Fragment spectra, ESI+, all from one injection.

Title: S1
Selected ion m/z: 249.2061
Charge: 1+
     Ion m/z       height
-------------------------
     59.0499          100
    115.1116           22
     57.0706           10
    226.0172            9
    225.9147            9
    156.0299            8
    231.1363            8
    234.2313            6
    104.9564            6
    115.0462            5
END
C13H29O4+; most likely C13H28O4 as [M+H]+. No structure assigned. This scan alone may not settle the call. (p = 0.85). RT = 432 s.
Candidates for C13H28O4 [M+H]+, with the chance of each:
- Tri(propylene glycol) butyl ether, CCCCOCC(C)OCC(C)OCC(C)O 10%
- Tripropylene glycol butyl ether, CCCCOC(CC)OC(C)COC(O)CC 6%
- 1-[1-(2-butoxypropoxy)propan-2-yloxy]propan-2-ol, CCCCOC(C)COCC(C)OCC(C)O 4%
- not listed 80%
Peak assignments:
- 57.0706 C4H9+ loss of C9H20O4
- 59.0499 C3H7O+ loss of C10H22O3
- 115.1116 C7H15O+ loss of C6H14O3

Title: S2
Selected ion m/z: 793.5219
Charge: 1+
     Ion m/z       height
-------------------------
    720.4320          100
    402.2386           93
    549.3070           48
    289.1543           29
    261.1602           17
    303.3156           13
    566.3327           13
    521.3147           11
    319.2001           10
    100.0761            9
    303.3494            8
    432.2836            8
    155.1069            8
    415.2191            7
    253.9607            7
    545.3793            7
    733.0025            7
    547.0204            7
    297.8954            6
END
Ion formula probably C44H69N6O7+. Class: Carboxylic acids and derivatives. This scan alone may not settle the call. (p = 0.86). RT = 457 s.
Peak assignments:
- 100.0761 C5H10NO+
- 155.1069 C9H15O2+
- 261.1602 C15H21N2O2+
- 289.1543 C16H21N2O3+
- 402.2386 C22H32N3O4+
- 415.2191 C18H31N4O7+
- 521.3147 C32H43NO5+•
- 549.3070 C31H41N4O5+
- 566.3327 C31H44N5O5+
- 720.4320 C40H58N5O7+ loss of C4H11N

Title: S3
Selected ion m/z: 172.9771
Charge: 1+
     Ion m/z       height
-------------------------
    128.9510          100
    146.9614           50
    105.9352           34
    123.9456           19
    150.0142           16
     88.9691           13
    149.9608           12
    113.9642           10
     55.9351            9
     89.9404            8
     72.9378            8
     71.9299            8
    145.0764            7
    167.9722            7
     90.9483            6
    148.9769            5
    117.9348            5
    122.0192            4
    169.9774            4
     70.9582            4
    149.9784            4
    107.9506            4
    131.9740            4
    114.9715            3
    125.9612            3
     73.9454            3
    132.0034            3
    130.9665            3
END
Reads as inorganic or metal-containing ion. (p = 0.80). RT = 456 s

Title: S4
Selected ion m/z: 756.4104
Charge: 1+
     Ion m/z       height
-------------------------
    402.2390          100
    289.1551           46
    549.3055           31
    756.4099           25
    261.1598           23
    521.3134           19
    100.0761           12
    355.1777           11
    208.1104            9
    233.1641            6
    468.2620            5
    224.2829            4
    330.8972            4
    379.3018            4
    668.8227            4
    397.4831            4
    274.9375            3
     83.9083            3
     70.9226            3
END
[M+H]+ of C40H58ClN5O7; a weak lead is CC(C)CC(NC(=O)C(CCc1ccccc1)NC(=O)CN1CCOCC1)C(=O)NC(Cc1ccccc1)C(=O)NC(CC(C)C)C(=O)C(C)(O)CCl or something close to it. (p = 0.52). RT = 444 s.
Candidates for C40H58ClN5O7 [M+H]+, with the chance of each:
- CC(C)CC(NC(=O)C(CCc1ccccc1)NC(=O)CN1CCOCC1)C(=O)NC(Cc1ccccc1)C(=O)NC(CC(C)C)C(=O)C(C)(O)CCl 24%
- CC(C)CC(NC(=O)C(CCc1ccccc1)NC(=O)CN1CCOCC1)C(=O)NC(Cc1ccccc1)C(=O)NC(CC(C)C)C(=O)C(C)(Cl)CO 23%
- not listed 53%
Peak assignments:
- 100.0761 C5H10NO+
- 208.1104 C9H19ClNO2+
- 261.1598 C15H21N2O2+
- 289.1551 C16H21N2O3+
- 402.2390 C22H32N3O4+
- 549.3055 C25H46ClN4O7+
- 756.4099 precursor

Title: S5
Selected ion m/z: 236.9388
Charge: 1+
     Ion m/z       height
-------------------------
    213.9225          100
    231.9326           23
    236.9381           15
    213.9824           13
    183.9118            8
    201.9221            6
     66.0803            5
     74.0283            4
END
Reads as inorganic or metal-containing ion. (p = 0.80). RT = 438 s

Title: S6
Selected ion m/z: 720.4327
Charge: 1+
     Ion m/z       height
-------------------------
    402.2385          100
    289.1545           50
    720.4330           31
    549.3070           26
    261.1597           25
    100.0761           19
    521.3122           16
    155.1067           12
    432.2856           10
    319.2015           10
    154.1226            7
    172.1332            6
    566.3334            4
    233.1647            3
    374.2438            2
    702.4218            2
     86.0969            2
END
[M+H]+ of C40H57N5O7; a weak lead is Carfilzomib, CC(C)CC(NC(=O)C(CCc1ccccc1)NC(=O)CN1CCOCC1)C(=O)NC(Cc1ccccc1)C(=O)NC(CC(C)C)C(=O)C1(C)CO1 or something close to it. (p = 0.70). RT = 458 s.
Candidates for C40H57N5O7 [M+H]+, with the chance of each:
- Carfilzomib, CC(C)CC(NC(=O)C(CCc1ccccc1)NC(=O)CN1CCOCC1)C(=O)NC(Cc1ccccc1)C(=O)NC(CC(C)C)C(=O)C1(C)CO1 70%
- not listed 30%
Peak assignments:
- 100.0761 C5H10NO+
- 154.1226 C9H16NO+
- 155.1067 C9H15O2+
- 172.1332 C9H18NO2+
- 261.1597 C15H21N2O2+
- 289.1545 C16H21N2O3+
- 319.2015 C18H27N2O3+
- 402.2385 C22H32N3O4+
- 432.2856 C24H38N3O4+
- 521.3122 C30H41N4O4+ loss of C10H17NO3
- 549.3070 C31H41N4O5+ loss of C9H17NO2
- 566.3334 C31H44N5O5+ loss of C9H14O2
- 720.4330 precursor

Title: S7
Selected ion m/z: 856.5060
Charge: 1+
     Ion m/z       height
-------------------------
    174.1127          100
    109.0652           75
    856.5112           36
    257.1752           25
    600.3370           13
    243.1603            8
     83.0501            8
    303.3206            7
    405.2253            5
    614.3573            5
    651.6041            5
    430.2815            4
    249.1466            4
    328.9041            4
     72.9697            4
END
[M+H]+ of C44H73NO15; a weak lead is CCCC(=O)OC1CC(=O)OC(C)CC=CC=CC(O)C(C)CC(CC=O)C(OC2OC(C)C(OC3CC(C)(O)C(OC(=O)CC(C)C)C(C)O3)C(N(C)C)C2O)C1OC or something close to it. Class: Carboxylic acids and derivatives. (p = 0.52). RT = 452 s.
Peak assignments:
- 83.0501 C5H7O+
- 109.0652 C7H9O+
- 174.1127 C8H16NO3+
- 257.1752 C14H25O4+
- 600.3370 C30H50NO11+
- 856.5112 precursor

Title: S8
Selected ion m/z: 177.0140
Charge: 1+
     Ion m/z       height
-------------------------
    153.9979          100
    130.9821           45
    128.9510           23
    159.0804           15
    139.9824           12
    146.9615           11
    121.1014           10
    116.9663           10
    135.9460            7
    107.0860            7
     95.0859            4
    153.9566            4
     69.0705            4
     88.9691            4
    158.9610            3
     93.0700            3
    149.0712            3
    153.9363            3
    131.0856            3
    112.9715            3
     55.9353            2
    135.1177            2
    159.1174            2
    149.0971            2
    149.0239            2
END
Reads as inorganic or metal-containing ion. (p = 0.80). RT = 443 s

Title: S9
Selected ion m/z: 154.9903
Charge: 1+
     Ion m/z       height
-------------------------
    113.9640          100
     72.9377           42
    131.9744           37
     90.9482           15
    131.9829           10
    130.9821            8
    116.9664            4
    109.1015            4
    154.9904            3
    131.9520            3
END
Reads as inorganic or metal-containing ion. (p = 0.80). RT = 436 s

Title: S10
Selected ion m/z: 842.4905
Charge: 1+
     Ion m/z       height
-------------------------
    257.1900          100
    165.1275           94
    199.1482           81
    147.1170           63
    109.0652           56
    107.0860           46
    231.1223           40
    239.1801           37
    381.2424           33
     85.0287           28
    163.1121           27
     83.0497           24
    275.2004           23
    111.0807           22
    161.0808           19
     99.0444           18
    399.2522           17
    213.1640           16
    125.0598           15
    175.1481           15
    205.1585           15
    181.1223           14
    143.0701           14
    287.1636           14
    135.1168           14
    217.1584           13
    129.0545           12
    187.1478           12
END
C43H72NO15+; most likely C43H68O15 as [M+NH4]+. No structure assigned. (p = 0.89). RT = 448 s.
Candidates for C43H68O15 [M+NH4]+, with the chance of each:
- CCC1C=C(C)C(O)CC=CC=C(COC2OC(C)C(O)C(O)C2OC)C(=O)OC(C(C)O)CC=C(C)C=C(C)C1OC1OC(C)(C)C(OC(=O)C(C)C)C(O)C1O 13%
- not listed 87%
Peak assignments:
- 83.0497 C5H7O+
- 85.0287 C4H5O2+
- 99.0444 C5H7O2+
- 107.0860 C8H11+
- 109.0652 C7H9O+
- 111.0807 C7H11O+
- 125.0598 C7H9O2+
- 129.0545 C6H9O3+
- 135.1168 C10H15+
- 143.0701 C7H11O3+
- 147.1170 C11H15+
- 161.0808 C7H13O4+
- 163.1121 C11H15O+
- 165.1275 C11H17O+
- 175.1481 C13H19+
- 181.1223 C11H17O2+
- 187.1478 C14H19+
- 199.1482 C15H19+
- 205.1585 C14H21O+
- 213.1640 C16H21+
- 217.1584 C15H21O+
- 231.1223 C11H19O5+
- 239.1801 C18H23+
- 257.1900 C18H25O+
- 275.2004 C18H27O2+
- 287.1636 C18H23O3+
- 381.2424 C25H33O3+
- 399.2522 C25H35O4+

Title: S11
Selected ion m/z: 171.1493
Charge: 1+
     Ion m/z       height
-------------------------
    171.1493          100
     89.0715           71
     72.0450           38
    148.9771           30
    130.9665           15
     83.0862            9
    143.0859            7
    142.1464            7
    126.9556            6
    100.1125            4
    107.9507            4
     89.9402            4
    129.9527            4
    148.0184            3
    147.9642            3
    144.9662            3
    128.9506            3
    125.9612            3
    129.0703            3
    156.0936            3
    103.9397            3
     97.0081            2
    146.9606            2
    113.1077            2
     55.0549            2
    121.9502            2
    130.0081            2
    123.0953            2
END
Tentatively 3-Cyclohexyl-1,1-dimethylurea, CN(C)C(=O)NC1CCCCC1 (C9H18N2O, [M+H]+). (p = 0.58). RT = 447 s.
Candidates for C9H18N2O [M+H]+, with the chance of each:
- 3-Cyclohexyl-1,1-dimethylurea, CN(C)C(=O)NC1CCCCC1 58%
- not listed 42%
Peak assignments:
- 72.0450 C3H6NO+ loss of C6H13N
- 83.0862 C6H11+ loss of C3H8N2O
- 89.0715 C3H9N2O+ loss of C6H10
- 100.1125 C6H14N+ loss of C3H5NO
- 171.1493 precursor

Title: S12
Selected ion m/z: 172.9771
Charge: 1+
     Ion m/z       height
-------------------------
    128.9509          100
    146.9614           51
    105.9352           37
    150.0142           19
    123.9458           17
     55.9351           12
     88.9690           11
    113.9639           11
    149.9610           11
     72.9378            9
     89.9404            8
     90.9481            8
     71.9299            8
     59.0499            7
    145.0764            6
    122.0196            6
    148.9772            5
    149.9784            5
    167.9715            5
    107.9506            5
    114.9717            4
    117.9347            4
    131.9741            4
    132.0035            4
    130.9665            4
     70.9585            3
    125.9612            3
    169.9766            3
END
Reads as inorganic or metal-containing ion. (p = 0.80). RT = 432 s

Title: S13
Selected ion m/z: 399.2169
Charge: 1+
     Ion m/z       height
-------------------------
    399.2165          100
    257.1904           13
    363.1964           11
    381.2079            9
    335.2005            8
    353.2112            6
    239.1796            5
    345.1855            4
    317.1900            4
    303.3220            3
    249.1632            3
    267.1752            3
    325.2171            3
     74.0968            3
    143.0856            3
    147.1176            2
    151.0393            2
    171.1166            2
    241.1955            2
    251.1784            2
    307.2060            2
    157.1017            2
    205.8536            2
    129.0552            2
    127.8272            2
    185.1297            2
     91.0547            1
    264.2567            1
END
C24H31O5+; most likely C24H30O5 as [M+H]+. No structure assigned. Class: Steroids and steroid derivatives. (p = 0.84). RT = 435 s.
Candidates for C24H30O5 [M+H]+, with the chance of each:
- Resibufagin, CC12CCC3C(CCC4CC(O)CCC43C=O)C13OC3CC2c1ccc(=O)oc1 21%
- CC12CCC(=O)CC1CCC1C2CCC2(C)C(C34C=CC(=O)OC3O4)CC3OC312 5%
- CC12CCC(=O)CC1CCC1C2CC(O)C2(C)C(c3ccc(=O)oc3)CC3OC312 4%
- CC12CCC3C(CCC4(O)CC(O)CCC34C=O)C1=CCC2c1ccc(=O)oc1 4%
- CC12CCC(O)CC1CCC1C2=CC(=O)C2(C)C(c3ccc(=O)oc3)CCC12O 3%
- not listed 63%
Peak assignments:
- 91.0547 C7H7+
- 129.0552 C6H9O3+
- 143.0856 C11H11+
- 147.1176 C11H15+
- 151.0393 C8H7O3+
- 157.1017 C12H13+
- 171.1166 C13H15+
- 239.1796 C18H23+ loss of C6H8O5
- 241.1955 C18H25+ loss of C6H6O5
- 249.1632 C19H21+ loss of C5H10O5
- 257.1904 C18H25O+ loss of C6H6O4
- 267.1752 C19H23O+ loss of C5H8O4
- 307.2060 C22H27O+ loss of C2H4O4
- 317.1900 C23H25O+ loss of CH6O4
- 325.2171 C22H29O2+ loss of C2H2O3
- 335.2005 C23H27O2+ loss of CH2O2 + H2O
- 345.1855 C24H25O2+ loss of 3 H2O
- 353.2112 C23H29O3+ loss of CH2O2
- 363.1964 C24H27O3+ loss of 2 H2O
- 399.2165 precursor

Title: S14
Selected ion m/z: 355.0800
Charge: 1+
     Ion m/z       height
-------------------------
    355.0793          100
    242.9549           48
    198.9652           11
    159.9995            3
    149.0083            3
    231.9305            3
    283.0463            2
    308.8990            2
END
Formula candidates: C13H16N4O6P+, score 0.18. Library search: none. RT = 445 s

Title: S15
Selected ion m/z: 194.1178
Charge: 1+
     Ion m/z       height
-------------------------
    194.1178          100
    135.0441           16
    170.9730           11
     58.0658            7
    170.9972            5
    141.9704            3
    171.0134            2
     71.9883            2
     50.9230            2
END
Ion formula C11H16NO2+; adduct and structure open. This scan alone may not settle the call. RT = 440 s

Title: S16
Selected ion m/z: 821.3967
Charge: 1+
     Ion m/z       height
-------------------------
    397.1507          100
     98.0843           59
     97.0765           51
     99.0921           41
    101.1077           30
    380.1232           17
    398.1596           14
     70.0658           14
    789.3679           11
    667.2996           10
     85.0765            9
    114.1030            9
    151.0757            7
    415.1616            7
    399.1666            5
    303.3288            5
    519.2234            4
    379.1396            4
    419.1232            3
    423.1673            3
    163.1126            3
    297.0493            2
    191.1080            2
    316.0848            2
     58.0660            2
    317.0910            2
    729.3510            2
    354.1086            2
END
Tentatively COC1C=COC2(C)Oc3c(C)c(O)c4c(c3C2=O)C(=O)C(C=NN2CCN(C)CC2)=C(NC(=O)C(C)=CC=CC(C)C(O)C(C)C(O)C(C)C(OC(C)=O)C1C)C4=O (C43H56N4O12, [M+H]+). (p = 0.61). RT = 458 s.
Candidates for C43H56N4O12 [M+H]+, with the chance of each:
- COC1C=COC2(C)Oc3c(C)c(O)c4c(c3C2=O)C(=O)C(C=NN2CCN(C)CC2)=C(NC(=O)C(C)=CC=CC(C)C(O)C(C)C(O)C(C)C(OC(C)=O)C1C)C4=O 61%
- not listed 39%
Peak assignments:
- 70.0658 C4H8N+
- 85.0765 C4H9N2+
- 97.0765 C5H9N2+
- 99.0921 C5H11N2+
- 101.1077 C5H13N2+
- 114.1030 C5H12N3+
- 151.0757 C9H11O2+
- 380.1232 C20H18N3O5+
- 398.1596 C22H24NO6+
- 399.1666 C20H23N4O5+
- 415.1616 C20H23N4O6+

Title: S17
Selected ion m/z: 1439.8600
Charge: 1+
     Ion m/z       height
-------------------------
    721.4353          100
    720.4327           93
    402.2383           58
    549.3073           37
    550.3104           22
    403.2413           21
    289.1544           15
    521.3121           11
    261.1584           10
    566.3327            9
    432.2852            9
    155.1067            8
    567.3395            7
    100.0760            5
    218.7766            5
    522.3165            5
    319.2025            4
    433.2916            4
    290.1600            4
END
Ion formula C80H115N10O14+; adduct and structure open. Much of the strong signal is not assigned to this ion. RT = 459 s

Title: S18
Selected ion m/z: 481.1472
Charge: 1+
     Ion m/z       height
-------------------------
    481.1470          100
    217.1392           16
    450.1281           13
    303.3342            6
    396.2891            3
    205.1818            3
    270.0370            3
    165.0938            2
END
Ion formula C24H26NaO9+; adduct and structure open. This scan alone may not settle the call. RT = 437 s

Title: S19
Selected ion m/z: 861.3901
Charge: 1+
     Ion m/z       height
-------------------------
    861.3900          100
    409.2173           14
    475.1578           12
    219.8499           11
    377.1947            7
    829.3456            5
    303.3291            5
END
Ion formula probably C43H58N4NaO13+. This scan alone may not settle the call. (p = 0.73). RT = 443 s

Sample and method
Mass spectrometer: Q Exactive HF
Study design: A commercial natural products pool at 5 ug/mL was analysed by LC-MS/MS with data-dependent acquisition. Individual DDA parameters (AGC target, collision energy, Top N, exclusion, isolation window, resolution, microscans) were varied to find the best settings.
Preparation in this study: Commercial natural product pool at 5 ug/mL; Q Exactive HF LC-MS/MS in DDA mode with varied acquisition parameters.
Sample: dose: 5 ug/mL; material: commercial natural products pool; method: DDA, NCE 20
Study: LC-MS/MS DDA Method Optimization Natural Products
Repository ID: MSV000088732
